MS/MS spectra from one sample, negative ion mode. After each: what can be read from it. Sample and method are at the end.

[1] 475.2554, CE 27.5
(59.0138,100.0) = C2H3O2-,(71.0139,22.6) = C3H3O2-,(83.0139,10.6) = C4H3O2-,(89.0245,14.9) = C3H5O3-,
(101.0245,16.6) = C4H5O3-,(107.0140,15.2),(113.0246,11.4) = C5H5O3-,(119.0503,31.8) = C8H7O-,
(151.0038,49.3),(271.0613,77.9)
ID: Best ion formula, uncertain: C23H39O10-.

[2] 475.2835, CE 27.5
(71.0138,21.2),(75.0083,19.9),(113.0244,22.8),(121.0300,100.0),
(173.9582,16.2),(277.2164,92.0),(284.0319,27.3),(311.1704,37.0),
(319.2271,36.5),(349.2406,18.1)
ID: Low-mass fragments fit 113.0244 C5H5O3-, 75.0083 C2H3O3-, 71.0138 C3H3O2-. Often a marker: 113.0244 (hexuronic acid or hexose fragment); isomers are possible.

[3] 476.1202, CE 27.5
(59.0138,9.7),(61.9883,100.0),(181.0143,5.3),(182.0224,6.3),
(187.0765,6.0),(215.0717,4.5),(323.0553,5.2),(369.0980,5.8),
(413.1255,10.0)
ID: Low-mass fragments fit 59.0138 C2H3O2-.

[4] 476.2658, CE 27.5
(59.0138,78.2) = C2H3O2-,(61.9884,82.3),(69.9162,36.2),(69.9195,45.4),
(78.9592,70.1),(87.0453,48.4) = C4H7O2-,(96.9601,23.9),(117.0560,100.0) = C5H9O3-,
(315.1968,77.8) = C20H27O3-,(333.2088,45.1) = C20H29O4-
ID: Best ion formula, uncertain: C26H38NO7-.

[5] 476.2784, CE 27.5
(78.9591,100.0) = O3P-,(96.9696,8.4) = H2O4P-,(152.9961,16.0) = C3H6O5P-,(171.0067,17.8) = C3H8O6P-,
(476.2788,54.3) = precursor
ID: [M-H]- of C23H44NO7P; probably GP-NAE 18:2, CCCCCC=CCC=CCCCCCCCC(=O)NCCOP(=O)(O)OCC(O)CO or a near isomer.
Chance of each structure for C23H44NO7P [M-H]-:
- GP-NAE 18:2, CCCCCC=CCC=CCCCCCCCC(=O)NCCOP(=O)(O)OCC(O)CO, p=0.78
- none of these, p=0.22

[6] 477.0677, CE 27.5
(111.0090,11.2) = C5H3O3-,(139.0039,10.6),(301.0358,100.0) = C15H9O7-,(302.0394,5.8),
(477.0681,10.9) = precursor
ID: [M-H]- of C21H18O13; a weak lead is O=C(O)C1OC(Oc2cc(O)c3c(=O)cc(-c4ccc(O)c(O)c4)oc3c2O)C(O)C(O)C1O or something close to it. Likely class: Flavonoids.

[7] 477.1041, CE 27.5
(59.0139,15.5) = C2H3O2-,(85.0296,26.6) = C4H5O2-,(110.0010,24.2),(113.0246,57.4) = C5H5O3-,
(119.0505,17.1) = C8H7O-,(165.9910,36.0),(166.9988,14.5),(175.0249,16.1) = C6H7O6-,
(286.0485,54.5) = C15H10O6-•,(301.0717,100.0) = C16H13O6-
ID: [M-H]- of C22H22O12; a weak lead is COc1c(OC2OC(C(=O)O)C(O)C(O)C2O)cc2c(c1O)C(=O)CC(c1ccc(O)cc1)O2 or something close to it. Likely class: Flavonoids.
Chance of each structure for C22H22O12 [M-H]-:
- COc1c(OC2OC(C(=O)O)C(O)C(O)C2O)cc2c(c1O)C(=O)CC(c1ccc(O)cc1)O2, p=0.14
- COc1c(OC2OC(C(=O)O)C(O)C(O)C2O)cc(O)c2c1OC(c1ccc(O)cc1)CC2=O, p=0.06
- none of these, p=0.80

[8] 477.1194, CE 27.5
(65.0033,18.5) = C4HO-,(96.9931,5.4) = C4HO3-,(136.9879,14.6),(164.9831,40.7),
(241.0508,6.1) = C14H9O4-,(269.0458,100.0) = C15H9O5-,(270.0492,6.3),(293.0452,5.3) = C17H9O5-,
(301.0359,21.1) = C15H9O7-,(311.0558,7.0) = C17H11O6-
ID: Best ion formula, uncertain: C26H21O9-.

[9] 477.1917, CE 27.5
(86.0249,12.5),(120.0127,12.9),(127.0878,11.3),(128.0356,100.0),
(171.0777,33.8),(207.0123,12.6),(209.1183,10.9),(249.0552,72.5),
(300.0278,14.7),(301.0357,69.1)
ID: Tentative formulas, best first: C20H33N2O9S-, score 0.73. Top candidate: [M-H]- of C20H34N2O9S. Under C20H33N2O9S-: main product ions: 301.0357 C7H13N2O9S-, 209.1183 C12H17O3-, 207.0123 C10H7O3S-, 171.0777 C7H11N2O3-, 128.0356 C5H6NO3-, 127.0878 C6H11N2O-, 120.0127 C3H6NO2S-, 86.0249 C3H4NO2-.

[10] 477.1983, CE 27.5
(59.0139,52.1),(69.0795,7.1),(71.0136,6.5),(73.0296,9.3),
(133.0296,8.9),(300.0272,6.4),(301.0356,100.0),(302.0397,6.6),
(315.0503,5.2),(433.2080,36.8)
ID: Best ion formula, uncertain: C21H33O12-.

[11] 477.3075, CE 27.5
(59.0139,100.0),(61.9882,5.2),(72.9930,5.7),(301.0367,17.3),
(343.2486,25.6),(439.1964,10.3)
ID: Tentative formulas, best first: C24H45O9-, score 0.64; C25H41N4O5-, score 0.10. Under C24H45O9-: peaks explained: 343.2486 C19H35O5-, 72.9930 C2HO3-, 59.0139 C2H3O2-.

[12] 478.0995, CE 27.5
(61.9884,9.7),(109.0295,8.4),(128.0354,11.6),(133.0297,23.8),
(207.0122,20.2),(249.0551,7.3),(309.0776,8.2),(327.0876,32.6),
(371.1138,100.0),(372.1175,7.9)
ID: Low-mass fragments fit 128.0354 C5H6NO3-, 109.0295 C6H5O2-.

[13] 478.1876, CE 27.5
(119.0504,33.4) = C8H7O-,(143.0504,14.3) = C10H7O-,(145.0297,19.4) = C9H5O2-,(187.0403,7.8) = C11H7O3-,
(204.1396,16.1) = C13H18NO-,(246.1502,14.3) = C15H20NO2-,(272.1293,10.2) = C16H18NO3-,(314.1401,8.7) = C18H20NO4-,
(332.1505,40.9) = C18H22NO5-,(478.1876,100.0) = precursor
ID: Best ion formula, uncertain: C27H28NO7-.

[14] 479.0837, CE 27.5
(111.0089,16.6) = C5H3O3-,(113.0246,19.9) = C5H5O3-,(135.0454,61.5) = C8H7O2-,(139.0040,32.3),
(141.0196,47.0) = C6H5O4-,(166.9988,44.6),(303.0514,92.7) = C15H11O7-,(316.0227,56.7) = C15H8O8-•,
(317.0297,75.2) = C15H9O8-,(479.0837,100.0) = precursor
ID: [M-H]- of C21H20O13; a weak lead is O=C1CC(c2ccc(O)c(O)c2)Oc2cc(OC3OC(C(=O)O)C(O)C(O)C3O)c(O)c(O)c21 or something close to it. Likely class: Flavonoids.

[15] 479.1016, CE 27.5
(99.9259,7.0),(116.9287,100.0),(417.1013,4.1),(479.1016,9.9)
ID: Likely inorganic or metal-containing ion.

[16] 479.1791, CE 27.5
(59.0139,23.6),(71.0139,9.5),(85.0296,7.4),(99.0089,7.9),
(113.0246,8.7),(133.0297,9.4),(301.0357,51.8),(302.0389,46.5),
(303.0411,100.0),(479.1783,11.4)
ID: Low-mass fragments fit 113.0246 C5H5O3-, 99.0089 C4H3O3-, 85.0296 C4H5O2-, 71.0139 C3H3O2-, 59.0139 C2H3O2-.

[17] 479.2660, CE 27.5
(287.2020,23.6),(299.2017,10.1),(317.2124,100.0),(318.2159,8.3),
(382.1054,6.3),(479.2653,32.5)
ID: Precursor loses C6H10O5 to 317.2124, C6H12O6 to 299.2017.

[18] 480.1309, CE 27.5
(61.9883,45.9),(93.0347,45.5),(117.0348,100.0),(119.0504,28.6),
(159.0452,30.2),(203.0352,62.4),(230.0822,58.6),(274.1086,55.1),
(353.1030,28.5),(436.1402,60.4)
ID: Tentative formulas, best first: C25H22NO9-, score 0.67. Under C25H22NO9-: peaks explained: 436.1402 C24H22NO7-, 353.1030 C20H17O6-, 274.1086 C15H16NO4-, 230.0822 C13H12NO3-, 203.0352 C11H7O4-, 159.0452 C10H7O2-, 119.0504 C8H7O-, 117.0348 C8H5O-, 93.0347 C6H5O-.

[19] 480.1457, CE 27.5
(78.9592,20.7),(136.0042,15.3),(163.9994,14.7),(183.0817,9.8) = C13H11O-,
(211.0767,33.1) = C14H11O2-,(224.0695,9.1),(255.0662,10.4) = C15H11O4-,(255.2332,100.0),
(268.0617,72.1) = C15H10NO4-,(480.1467,32.7) = precursor
ID: Best ion formula, uncertain: C29H22NO6-.

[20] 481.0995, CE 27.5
(123.0452,6.8) = C7H7O2-,(124.0170,5.9),(125.0246,76.6) = C6H5O3-,(151.0401,4.2) = C8H7O3-,
(167.0351,11.0) = C8H7O4-,(168.0066,7.3),(169.0144,100.0) = C7H5O5-,(331.0674,11.8) = C13H15O10-,
(481.0983,50.2) = precursor
ID: [M-H]- of C21H22O13; a weak lead is COc1cc(C(=O)O)ccc1OC1OC(COC(=O)c2cc(O)c(O)c(O)c2)C(O)C(O)C1O or something close to it. Likely class: Tannins.
Chance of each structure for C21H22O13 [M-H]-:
- COc1cc(C(=O)O)ccc1OC1OC(COC(=O)c2cc(O)c(O)c(O)c2)C(O)C(O)C1O, p=0.40
- COc1cc(C(=O)OC2OC(COC(=O)c3cc(O)c(O)c(O)c3)C(O)C(O)C2O)ccc1O, p=0.07
- none of these, p=0.53

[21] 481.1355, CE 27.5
(110.0011,8.5),(139.0038,8.4),(152.0117,8.6),(153.0195,100.0) = C7H5O4-,
(154.0274,8.6),(167.0352,20.9) = C8H7O4-,(168.0429,31.0) = C8H8O4-•,(297.0617,10.9) = C13H13O8-,
(311.0771,13.3) = C14H15O8-,(481.1375,48.5) = precursor
ID: [M-H]- of C22H26O12; a weak lead is COc1cc(C(=O)OCC2OC(Oc3cc(O)c(OC)c(OC)c3)C(O)C(O)C2O)ccc1O or something close to it. Likely class: Tannins.

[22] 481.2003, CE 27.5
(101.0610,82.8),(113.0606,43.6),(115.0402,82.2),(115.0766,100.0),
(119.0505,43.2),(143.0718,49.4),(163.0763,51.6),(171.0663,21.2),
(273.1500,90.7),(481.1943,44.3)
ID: Tentative formulas, best first: C25H34ClO7-, score 0.09. Low-mass fragments fit 143.0718 C7H11O3-, 115.0766 C6H11O2-, 115.0402 C5H7O3-, 113.0606 C6H9O2-, 101.0610 C5H9O2-.

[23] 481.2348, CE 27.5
(59.0139,66.9) = C2H3O2-,(61.9884,43.5),(96.9598,33.2),(117.0346,43.2) = C8H5O-,
(119.0502,100.0) = C8H7O-,(122.0250,30.8) = C6H4NO2-,(135.0455,71.5) = C8H7O2-,(216.9597,31.9),
(247.0625,31.9) = C13H11O5-,(383.1100,48.1)
ID: Best ion formula, uncertain: C27H33N2O6-.

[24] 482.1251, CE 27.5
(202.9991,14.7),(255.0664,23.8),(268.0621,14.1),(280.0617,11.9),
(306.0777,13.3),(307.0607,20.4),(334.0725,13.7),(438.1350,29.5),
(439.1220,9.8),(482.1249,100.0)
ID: Tentative formulas, best first: C28H20NO7-, score 0.87. Top candidate: [M-H]- of C28H21NO7. Under C28H20NO7-: main product ions: 438.1350 C27H20NO5-, 334.0725 C19H12NO5-, 307.0607 C18H11O5-, 306.0777 C18H12NO4-, 280.0617 C16H10NO4-, 268.0621 C15H10NO4-, 255.0664 C15H11O4-. Precursor loses CO2 to 438.1350.

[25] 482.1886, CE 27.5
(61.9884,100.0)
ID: Tentative formulas, best first: C19H32NO13-, score 0.87; C20H36NO8S2-, score 0.09.

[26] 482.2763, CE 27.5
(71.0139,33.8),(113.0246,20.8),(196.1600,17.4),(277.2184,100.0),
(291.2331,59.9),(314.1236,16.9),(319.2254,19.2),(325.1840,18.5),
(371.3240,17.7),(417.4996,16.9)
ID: Low-mass fragments fit 113.0246 C5H5O3-, 71.0139 C3H3O2-. Often a marker: 113.0246 (hexuronic acid or hexose fragment); isomers are possible.

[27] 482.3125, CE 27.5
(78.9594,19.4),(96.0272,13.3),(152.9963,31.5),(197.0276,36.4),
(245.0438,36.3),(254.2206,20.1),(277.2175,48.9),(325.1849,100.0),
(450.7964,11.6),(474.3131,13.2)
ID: Best ion formula, uncertain: C26H44NO7-. Some main peaks are unassigned, so the spectrum may be mixed.

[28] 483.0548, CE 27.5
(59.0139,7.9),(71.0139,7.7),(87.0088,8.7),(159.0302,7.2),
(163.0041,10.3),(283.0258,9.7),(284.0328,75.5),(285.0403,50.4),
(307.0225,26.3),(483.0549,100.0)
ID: Precursor loses C6H8O6 to 307.0225. Low-mass fragments fit 159.0302 C6H7O5-, 87.0088 C3H3O3-, 71.0139 C3H3O2-, 59.0139 C2H3O2-.

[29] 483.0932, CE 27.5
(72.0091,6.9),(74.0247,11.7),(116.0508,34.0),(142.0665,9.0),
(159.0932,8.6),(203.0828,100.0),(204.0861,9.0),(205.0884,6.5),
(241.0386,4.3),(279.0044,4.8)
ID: Low-mass fragments fit 159.0932 C10H11N2-, 142.0665 C10H8N-, 116.0508 C8H6N-, 74.0247 C2H4NO2-, 72.0091 C2H2NO2-.

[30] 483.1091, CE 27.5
(130.0875,14.3),(161.9961,11.6),(189.9909,30.9),(294.0533,27.8) = C17H10O5-•,
(307.0607,14.6) = C18H11O5-,(352.1191,19.6),(411.1238,52.2) = C26H19O5- (loss of C2O3),(439.1187,100.0) = C27H19O6- (loss of CO2),
(440.1216,11.2),(483.1127,16.3) = precursor
ID: Best ion formula, uncertain: C28H19O8-.

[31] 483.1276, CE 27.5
(59.0138,9.3) = C2H3O2-,(91.0190,6.5),(96.9603,7.1),(123.0454,28.1) = C7H7O2-,
(152.0117,6.4),(167.0350,82.6) = C8H7O4-,(209.0455,12.7) = C10H9O5-,(322.9956,16.9),
(402.9526,18.9),(447.1507,100.0) = C19H27O12- (loss of HCl)
ID: Best ion formula, uncertain: C19H28ClO12-.

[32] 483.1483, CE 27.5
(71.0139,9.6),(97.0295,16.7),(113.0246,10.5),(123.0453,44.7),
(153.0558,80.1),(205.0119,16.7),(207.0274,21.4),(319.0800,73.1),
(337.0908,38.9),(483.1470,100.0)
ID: Tentative formulas, best first: C26H27O7S-, score 0.45. Precursor loses C6H10O4 to 337.0908. Low-mass fragments fit 153.0558 C8H9O3-, 123.0453 C7H7O2-, 113.0246 C5H5O3-, 97.0295 C5H5O2-, 71.0139 C3H3O2-.

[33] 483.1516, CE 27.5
(59.0139,100.0) = C2H3O2-,(111.0090,5.3) = C5H3O3-
ID: Best ion formula, uncertain: C22H27O12-.

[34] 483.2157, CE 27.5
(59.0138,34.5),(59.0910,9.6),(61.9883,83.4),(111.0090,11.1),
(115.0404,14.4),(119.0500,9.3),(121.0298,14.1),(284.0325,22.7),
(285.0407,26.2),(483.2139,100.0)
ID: Low-mass fragments fit 119.0500 C8H7O-, 115.0404 C5H7O3-, 111.0090 C5H3O3-, 59.0138 C2H3O2-.

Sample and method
Organism listed for the study: Scutellaria barbata
Instrument: Q Exactive
Dataset: Reference metabolome of Scutellaria barbata, several tissues, redundant spectra removed
